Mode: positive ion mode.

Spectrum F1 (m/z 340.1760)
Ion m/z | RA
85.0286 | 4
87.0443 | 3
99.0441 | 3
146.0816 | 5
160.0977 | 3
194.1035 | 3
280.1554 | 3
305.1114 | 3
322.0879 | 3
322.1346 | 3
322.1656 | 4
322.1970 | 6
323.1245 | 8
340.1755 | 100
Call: Best ion formula, uncertain: C17H26NO6+. RT 0.7 min.
Fragment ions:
m/z 340.1755 C17H26NO6+ precursor
m/z 322.1656 C17H24NO5+ loss of H2O
m/z 280.1554 C15H22NO4+ loss of C2H4O2
m/z 194.1035 C7H16NO5+
m/z 160.0977 C7H14NO3+
m/z 146.0816 C6H12NO3+
m/z 99.0441 C5H7O2+
m/z 87.0443 C4H7O2+
m/z 85.0286 C4H5O2+

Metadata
Source given for the study: Ocean Environmental Samples
Mass spectrometer: Q Exactive
Study design: Environmental ocean samples from a plumes and blooms study were profiled by untargeted LC-MS on a Q Exactive. Domoic acid and related standards are included as reference compounds.
Run details: method: Q Exactive LC-MS
Dataset: 220420 PlumesBlooms EnvMetabOrbi
